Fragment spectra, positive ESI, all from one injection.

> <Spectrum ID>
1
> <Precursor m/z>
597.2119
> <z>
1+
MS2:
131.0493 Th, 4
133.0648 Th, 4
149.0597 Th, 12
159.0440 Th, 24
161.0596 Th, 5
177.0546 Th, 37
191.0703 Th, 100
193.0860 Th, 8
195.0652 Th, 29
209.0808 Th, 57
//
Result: Tentative formulas, best first: C35H33O9+ (score 0.82, explains 97%); C23H37N2O16+ (score 0.09, explains 100%). The first would be C35H32O9 as [M+H]+. Assuming C35H33O9+: fragment formulas: 209.0808 C11H13O4+, 195.0652 C10H11O4+, 193.0860 C11H13O3+, 191.0703 C11H11O3+, 177.0546 C10H9O3+, 161.0596 C10H9O2+, 159.0440 C10H7O2+, 149.0597 C9H9O2+, 133.0648 C9H9O+. Retention time: 171 s.

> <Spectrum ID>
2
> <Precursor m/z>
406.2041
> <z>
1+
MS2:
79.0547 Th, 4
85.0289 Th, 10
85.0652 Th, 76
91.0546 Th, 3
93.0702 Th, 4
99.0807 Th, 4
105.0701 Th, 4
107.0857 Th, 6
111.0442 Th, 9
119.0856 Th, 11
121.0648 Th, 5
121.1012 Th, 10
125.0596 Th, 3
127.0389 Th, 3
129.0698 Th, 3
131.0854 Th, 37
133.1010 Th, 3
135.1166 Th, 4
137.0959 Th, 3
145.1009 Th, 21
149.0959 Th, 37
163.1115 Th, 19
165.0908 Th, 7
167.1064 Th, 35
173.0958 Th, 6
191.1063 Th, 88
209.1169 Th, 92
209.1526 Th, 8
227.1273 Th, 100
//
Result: Tentative formulas, best first: C22H32NO4S+ (score 0.86, explains 97%). The first would be C22H31NO4S as [M+H]+. Assuming C22H32NO4S+: fragment formulas: 227.1273 C12H19O4+, 209.1169 C12H17O3+, 191.1063 C12H15O2+, 173.0958 C12H13O+, 167.1064 C10H15O2+, 165.0908 C10H13O2+, 163.1115 C11H15O+, 149.0959 C10H13O+, 145.1009 C11H13+, 135.1166 C10H15+, 131.0854 C10H11+, 121.1012 C9H13+, 121.0648 C8H9O+, 119.0856 C9H11+, 111.0442 C6H7O2+, 107.0857 C8H11+, 105.0701 C8H9+, 99.0807 C6H11O+, 85.0652 C5H9O+, 85.0289 C4H5O2+, 79.0547 C6H7+. Retention time: 178 s.

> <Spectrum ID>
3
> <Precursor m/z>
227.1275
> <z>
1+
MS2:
79.0547 Th, 8 <C6H7+>
85.0653 Th, 53 <C5H9O+>
91.0547 Th, 7 <C7H7+>
93.0703 Th, 10 <C7H9+>
95.0496 Th, 5 <C6H7O+>
99.0807 Th, 4
105.0701 Th, 11 <C8H9+>
107.0494 Th, 9 <C7H7O+>
107.0859 Th, 10 <C8H11+>
109.0649 Th, 4
111.0442 Th, 8 <C6H7O2+>
119.0857 Th, 10 <C9H11+>
121.0649 Th, 32 <C8H9O+>
121.1012 Th, 12 <C9H13+>
125.0597 Th, 5 <C7H9O2+>
131.0491 Th, 16 <C9H7O+ loss of C3H12O3>
131.0855 Th, 35 <C10H11+ loss of C2H8O4>
133.0649 Th, 4 <C9H9O+ loss of C3H10O3>
134.0364 Th, 4
135.0440 Th, 21
135.1169 Th, 4 <C10H15+ loss of C2H4O4>
137.0961 Th, 4
145.1011 Th, 20 <C11H13+ loss of CH6O4>
149.0596 Th, 68 <C9H9O2+ loss of C3H10O2>
149.0959 Th, 41 <C10H13O+ loss of C2H6O3>
159.0439 Th, 7
163.1116 Th, 16 <C11H15O+ loss of CH2O2 + H2O>
165.0911 Th, 7 <C10H13O2+ loss of C2H6O2>
167.1065 Th, 23 <C10H15O2+ loss of C2H4O2>
173.0959 Th, 5 <C12H13O+ loss of 3 H2O>
177.0545 Th, 100
191.1064 Th, 45 <C12H15O2+ loss of 2 H2O>
195.0655 Th, 68
209.0809 Th, 48
209.1166 Th, 27 <C12H17O3+ loss of H2O>
227.1276 Th, 11 <C12H19O4+ precursor>
//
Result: Ion C12H19O4+, likely [M+H]+ of C12H18O4; structure open. Confidence 0.90. Retention time: 180 s.

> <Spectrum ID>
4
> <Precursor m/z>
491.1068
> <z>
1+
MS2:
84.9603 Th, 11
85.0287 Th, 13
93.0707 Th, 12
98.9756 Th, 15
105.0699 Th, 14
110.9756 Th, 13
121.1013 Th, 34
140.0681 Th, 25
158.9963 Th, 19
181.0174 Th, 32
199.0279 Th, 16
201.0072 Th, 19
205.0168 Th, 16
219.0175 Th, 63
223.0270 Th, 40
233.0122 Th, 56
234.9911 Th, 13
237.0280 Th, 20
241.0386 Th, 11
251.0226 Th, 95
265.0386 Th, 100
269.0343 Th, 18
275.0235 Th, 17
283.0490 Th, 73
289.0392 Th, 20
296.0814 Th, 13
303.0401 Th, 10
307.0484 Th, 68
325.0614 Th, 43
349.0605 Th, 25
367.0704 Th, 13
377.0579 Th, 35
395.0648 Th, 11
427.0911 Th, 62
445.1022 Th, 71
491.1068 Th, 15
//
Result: Reads as metal adduct ion. Confidence 0.52. Retention time: 181 s.

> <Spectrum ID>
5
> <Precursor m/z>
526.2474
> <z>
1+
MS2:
79.0550 Th, 5 <C6H7+>
81.0705 Th, 19 <C6H9+>
85.0290 Th, 35 <C4H5O2+>
91.0546 Th, 5 <C7H7+>
93.0703 Th, 28 <C7H9+>
95.0860 Th, 10 <C7H11+>
97.0288 Th, 11 <C5H5O2+>
99.0446 Th, 8 <C5H7O2+>
107.0859 Th, 19 <C8H11+>
109.0287 Th, 5 <C6H5O2+>
109.1015 Th, 4 <C8H13+>
119.0858 Th, 4 <C9H11+>
121.1013 Th, 100 <C9H13+>
123.1171 Th, 21 <C9H15+>
125.0598 Th, 4
127.0389 Th, 16 <C6H7O3+>
131.0863 Th, 4
133.0497 Th, 10 <C5H9O4+>
135.1168 Th, 14 <C10H15+>
139.1111 Th, 14 <C9H15O+>
141.0184 Th, 4
145.0498 Th, 16 <C6H9O4+>
149.0961 Th, 25 <C10H13O+>
153.1266 Th, 4
163.0611 Th, 4
163.0745 Th, 3
167.1064 Th, 57 <C10H15O2+>
179.0545 Th, 8 <C6H11O6+>
185.1175 Th, 5 <C10H17O3+>
311.1506 Th, 3
329.1588 Th, 6 <C16H25O7+>
424.3525 Th, 3
//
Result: Tentatively CC(=CCOC1OC(CO)C(O)C(O)C1O)CCC=C(C)C(=O)OC1OC(CO)C(O)C(O)C1O or a related isomer (C22H36O13, [M+NH4]+). Confidence 0.51. Retention time: 184 s.
Chance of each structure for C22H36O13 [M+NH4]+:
- CC(=CCOC1OC(CO)C(O)C(O)C1O)CCC=C(C)C(=O)OC1OC(CO)C(O)C(O)C1O 0.20
- 6-O-Oleuropeoylsucrose, CC(C)(O)C1CC=C(C(=O)OCC2OC(OC3(CO)OC(CO)C(O)C3O)C(O)C(O)C2O)CC1 0.03
- not listed 0.77

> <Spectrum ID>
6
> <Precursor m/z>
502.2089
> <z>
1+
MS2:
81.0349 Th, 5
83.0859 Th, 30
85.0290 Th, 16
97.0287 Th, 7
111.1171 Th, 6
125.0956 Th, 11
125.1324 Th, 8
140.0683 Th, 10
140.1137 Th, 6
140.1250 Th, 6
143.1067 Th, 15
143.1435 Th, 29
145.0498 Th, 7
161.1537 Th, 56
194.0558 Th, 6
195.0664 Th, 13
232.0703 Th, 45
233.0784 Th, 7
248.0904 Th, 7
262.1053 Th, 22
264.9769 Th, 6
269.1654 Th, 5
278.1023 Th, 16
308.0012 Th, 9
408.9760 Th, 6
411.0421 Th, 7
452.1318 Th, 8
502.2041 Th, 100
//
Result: Low-mass fragments fit 161.1537 C9H21O2+, 145.0498 C6H9O4+, 143.1435 C9H19O+, 143.1067 C8H15O2+, 125.1324 C9H17+, 111.1171 C8H15+, 97.0287 C5H5O2+, 85.0290 C4H5O2+, 83.0859 C6H11+. Retention time: 186 s.

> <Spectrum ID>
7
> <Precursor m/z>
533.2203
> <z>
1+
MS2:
85.0290 Th, 4
137.0596 Th, 22 <C8H9O2+>
167.0702 Th, 4
191.0693 Th, 11
193.0863 Th, 3
195.0659 Th, 5 <C10H11O4+>
217.0869 Th, 4 <C13H13O3+>
231.1018 Th, 3
357.1876 Th, 3
371.1674 Th, 100 <C16H28NaO8+>
533.2213 Th, 83 <C22H38NaO13+ precursor>
//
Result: Ion C22H38NaO13+, likely [M+Na]+ of C22H38O13; structure open. This scan alone may not settle the call. Confidence 0.91. Retention time: 187 s.
Chance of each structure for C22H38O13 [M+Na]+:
- CC(C)CC(=O)OC1C(CO)OC(OC2(CO)OC(CO)C(O)C2O)C(OC(=O)CC(C)C)C1O 0.06
- CCC(C)C(=O)OC1C(O)C(OC2(CO)OC(CO)C(O)C2O)OC(CO)C1OC(=O)CC(C)C 0.06
- CC(C)CC(=O)OC1C(CO)OC(OC2(CO)OC(CO)C(O)C2O)C(O)C1OC(=O)CC(C)C 0.05
- CCC(C)C(=O)OC1C(CO)OC(OC2(CO)OC(CO)C(O)C2O)C(OC(=O)C(C)CC)C1O 0.04
- not listed 0.79

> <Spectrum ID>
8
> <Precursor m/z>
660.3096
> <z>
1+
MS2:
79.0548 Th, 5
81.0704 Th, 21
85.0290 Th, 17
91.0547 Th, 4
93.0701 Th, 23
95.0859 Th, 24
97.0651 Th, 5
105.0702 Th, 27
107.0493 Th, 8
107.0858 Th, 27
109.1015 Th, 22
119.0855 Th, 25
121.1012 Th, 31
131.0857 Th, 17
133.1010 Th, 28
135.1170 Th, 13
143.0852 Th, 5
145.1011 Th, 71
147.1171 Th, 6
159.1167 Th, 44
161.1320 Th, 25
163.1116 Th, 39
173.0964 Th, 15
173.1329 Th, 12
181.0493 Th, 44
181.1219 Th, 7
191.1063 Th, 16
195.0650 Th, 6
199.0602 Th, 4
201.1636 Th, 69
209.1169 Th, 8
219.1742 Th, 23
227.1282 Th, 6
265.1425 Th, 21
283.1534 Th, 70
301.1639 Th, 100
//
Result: Low-mass fragments fit 173.1329 C13H17+, 163.1116 C11H15O+, 159.1167 C12H15+, 147.1171 C11H15+, 145.1011 C11H13+, 135.1170 C10H15+, 133.1010 C10H13+, 131.0857 C10H11+, 121.1012 C9H13+, 119.0855 C9H11+, 109.1015 C8H13+, 107.0858 C8H11+, 107.0493 C7H7O+, 105.0702 C8H9+, 97.0651 C6H9O+, 95.0859 C7H11+, 93.0701 C7H9+, 81.0704 C6H9+. Retention time: 189 s.

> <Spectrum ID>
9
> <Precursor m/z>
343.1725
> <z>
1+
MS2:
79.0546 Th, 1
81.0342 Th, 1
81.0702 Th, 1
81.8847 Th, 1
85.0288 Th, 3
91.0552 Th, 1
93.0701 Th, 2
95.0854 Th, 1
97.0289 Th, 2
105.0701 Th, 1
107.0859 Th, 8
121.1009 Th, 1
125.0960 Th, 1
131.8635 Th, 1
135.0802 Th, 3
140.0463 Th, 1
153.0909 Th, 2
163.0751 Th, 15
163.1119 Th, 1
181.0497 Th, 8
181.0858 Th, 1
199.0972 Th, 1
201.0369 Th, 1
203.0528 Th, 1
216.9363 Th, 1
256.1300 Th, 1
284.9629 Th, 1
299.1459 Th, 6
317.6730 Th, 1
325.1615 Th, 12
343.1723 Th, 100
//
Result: Tentative formulas, best first: C15H28NaO7+ (score 0.54, explains 94%); C21H27O2S+ (score 0.38, explains 82%). The first would be C15H28O7 as [M+Na]+. Assuming C15H28NaO7+: fragments: 325.1615 C15H26NaO6+, 299.1459 C13H24NaO6+, 203.0528 C6H12NaO6+, 201.0369 C6H10NaO6+, 199.0972 C10H15O4+, 181.0858 C10H13O3+, 181.0497 C9H9O4+, 163.1119 C11H15O+, 163.0751 C10H11O2+, 153.0909 C9H13O2+, 135.0802 C9H11O+, 125.0960 C8H13O+, 121.1009 C9H13+, 107.0859 C8H11+, 105.0701 C8H9+, 97.0289 C5H5O2+, 95.0854 C7H11+, 93.0701 C7H9+, 91.0552 C7H7+, 85.0288 C4H5O2+, 81.0702 C6H9+, 81.0342 C5H5O+, 79.0546 C6H7+. Mass differences fit H2O to 325.1615. Retention time: 190 s.

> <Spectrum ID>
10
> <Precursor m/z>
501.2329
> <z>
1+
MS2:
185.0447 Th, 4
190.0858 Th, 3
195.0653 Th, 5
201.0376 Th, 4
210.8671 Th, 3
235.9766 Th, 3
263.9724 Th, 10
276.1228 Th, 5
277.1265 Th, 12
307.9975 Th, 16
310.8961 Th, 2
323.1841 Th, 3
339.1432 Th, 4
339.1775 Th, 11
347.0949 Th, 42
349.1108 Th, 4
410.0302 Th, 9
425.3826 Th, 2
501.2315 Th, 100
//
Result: Best ion formula, uncertain: C24H37O11+. Another ion of the same compound would help confirm this. Retention time: 190 s.

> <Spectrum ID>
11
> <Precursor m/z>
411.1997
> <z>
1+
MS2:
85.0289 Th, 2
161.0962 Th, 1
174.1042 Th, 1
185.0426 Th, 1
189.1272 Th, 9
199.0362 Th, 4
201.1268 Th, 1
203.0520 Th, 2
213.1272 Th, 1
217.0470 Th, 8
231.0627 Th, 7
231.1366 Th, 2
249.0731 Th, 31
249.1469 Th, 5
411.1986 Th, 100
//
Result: Mass differences fit C6H10O5 to 249.1469. Low-mass fragments fit 85.0289 C4H5O2+. Retention time: 190 s.

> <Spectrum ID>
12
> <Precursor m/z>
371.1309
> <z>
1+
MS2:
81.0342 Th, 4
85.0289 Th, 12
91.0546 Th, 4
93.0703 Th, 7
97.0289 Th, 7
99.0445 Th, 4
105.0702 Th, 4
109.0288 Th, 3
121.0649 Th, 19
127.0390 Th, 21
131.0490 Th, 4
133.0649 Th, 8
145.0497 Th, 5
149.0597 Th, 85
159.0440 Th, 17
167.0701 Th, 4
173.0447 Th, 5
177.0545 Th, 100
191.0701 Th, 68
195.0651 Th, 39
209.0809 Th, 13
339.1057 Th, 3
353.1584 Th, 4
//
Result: Tentative formulas, best first: C15H24NaO9+ (score 0.41, explains 95%). Low-mass fragments fit 173.0447 C7H9O5+, 145.0497 C6H9O4+, 127.0390 C6H7O3+, 121.0649 C8H9O+, 97.0289 C5H5O2+, 93.0703 C7H9+, 85.0289 C4H5O2+. Retention time: 192 s.

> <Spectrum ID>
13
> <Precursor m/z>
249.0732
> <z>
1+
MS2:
199.0364 Th, 63
203.0677 Th, 10 <C10H12NaO3+ loss of CH2O2>
213.0520 Th, 14
213.1272 Th, 8
231.0626 Th, 100 <C11H12NaO4+ loss of H2O>
231.1371 Th, 3
249.0730 Th, 19 <C11H14NaO5+ precursor>
//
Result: [M+Na]+ of C11H14O5; best candidate, uncertain: Genipin, COC(=O)C1=COC(O)C2C(CO)=CCC12. Likely class: Prenol lipids. Confidence 0.58. Retention time: 196 s.
Chance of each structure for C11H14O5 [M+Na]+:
- Genipin, COC(=O)C1=COC(O)C2C(CO)=CCC12 0.58
- COC(=O)C1=C2CCC(C)=C2C(O)OC1O 0.07
- not listed 0.35

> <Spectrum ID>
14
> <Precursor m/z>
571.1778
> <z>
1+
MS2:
85.0290 Th, 1 <C4H5O2+>
96.8890 Th, 1
105.0705 Th, 1 <C8H9+>
125.0599 Th, 1 <C7H9O2+>
134.9148 Th, 1
161.0602 Th, 1 <C10H9O2+>
165.0917 Th, 2 <C10H13O2+>
166.0943 Th, 1
169.0480 Th, 1 <C6H10NaO4+>
172.0500 Th, 2
173.0571 Th, 6 <C9H10NaO2+>
191.0703 Th, 1 <C11H11O3+>
193.0859 Th, 7 <C11H13O3+>
194.0894 Th, 5
211.0959 Th, 5 <C11H15O4+>
212.0991 Th, 5
217.0471 Th, 21 <C10H10NaO4+>
232.0715 Th, 1
249.1126 Th, 2 <C14H17O4+>
250.1168 Th, 2
255.0615 Th, 2
259.0573 Th, 4 <C12H12NaO5+>
273.0733 Th, 1 <C13H14NaO5+>
289.0685 Th, 2 <C13H14NaO6+>
299.0876 Th, 1
317.1017 Th, 1
345.0949 Th, 4 <C16H18NaO7+>
345.1844 Th, 4 <C24H25O2+>
361.0888 Th, 24 <C16H18NaO8+>
476.1701 Th, 1
540.1564 Th, 1
541.1669 Th, 1 <C26H30NaO11+ loss of CH2O>
571.1779 Th, 100 <C27H32NaO12+ precursor>
//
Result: Ion C27H32NaO12+, likely [M+Na]+ of C27H32O12; structure open. Confidence 0.76. Retention time: 197 s.
Chance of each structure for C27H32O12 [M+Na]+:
- COc1cc(C=CC(=O)OCC2OC(Oc3c(OC)cc(C=CCO)cc3OC)C(O)C(O)C2O)ccc1O (in silico) 0.07
- COc1cc(C=CC(=O)O)ccc1OCC1OC(Oc2c(OC)cc(C=CCO)cc2OC)C(O)C(O)C1O (in silico) 0.04
- not listed 0.89

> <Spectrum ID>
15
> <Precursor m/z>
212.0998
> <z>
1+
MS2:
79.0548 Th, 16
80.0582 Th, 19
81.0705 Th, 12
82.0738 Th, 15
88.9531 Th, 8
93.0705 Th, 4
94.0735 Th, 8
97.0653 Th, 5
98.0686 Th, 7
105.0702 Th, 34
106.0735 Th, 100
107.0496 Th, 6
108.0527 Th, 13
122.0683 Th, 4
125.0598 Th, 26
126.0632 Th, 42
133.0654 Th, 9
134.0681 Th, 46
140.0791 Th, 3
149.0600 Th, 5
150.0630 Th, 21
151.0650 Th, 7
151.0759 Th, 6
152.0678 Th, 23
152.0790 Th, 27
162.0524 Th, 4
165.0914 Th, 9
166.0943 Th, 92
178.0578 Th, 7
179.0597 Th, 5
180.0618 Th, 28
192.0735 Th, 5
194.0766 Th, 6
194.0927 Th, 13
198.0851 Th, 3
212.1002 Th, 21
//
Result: Ion formula C11H15O4+; adduct and structure open. The selected precursor is its M+1 isotope peak. Retention time: 197 s.

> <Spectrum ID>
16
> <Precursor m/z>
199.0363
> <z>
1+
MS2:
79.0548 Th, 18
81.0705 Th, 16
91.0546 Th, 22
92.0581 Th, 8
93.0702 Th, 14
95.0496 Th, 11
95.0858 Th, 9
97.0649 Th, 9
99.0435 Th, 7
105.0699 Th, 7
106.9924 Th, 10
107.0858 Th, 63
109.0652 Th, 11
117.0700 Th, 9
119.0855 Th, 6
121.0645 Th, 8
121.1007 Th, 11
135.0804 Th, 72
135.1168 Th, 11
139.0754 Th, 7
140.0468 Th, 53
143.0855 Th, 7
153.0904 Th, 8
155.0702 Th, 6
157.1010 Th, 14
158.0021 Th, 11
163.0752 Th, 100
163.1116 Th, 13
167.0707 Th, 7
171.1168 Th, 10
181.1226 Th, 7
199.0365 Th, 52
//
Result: Ion formula C10H8NaO3+; adduct and structure open. Another ion of the same compound would help confirm this. Much of the strong signal is not assigned to this ion. Retention time: 199 s.

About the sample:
Species: Stachytarpheta cayennensis
Instrument: Q Exactive
Method: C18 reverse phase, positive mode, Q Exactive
Latitude and longitude as deposited: 21.64 N, 158.06 W
Extract: methanol-water (4:1)
Material: plant
Project: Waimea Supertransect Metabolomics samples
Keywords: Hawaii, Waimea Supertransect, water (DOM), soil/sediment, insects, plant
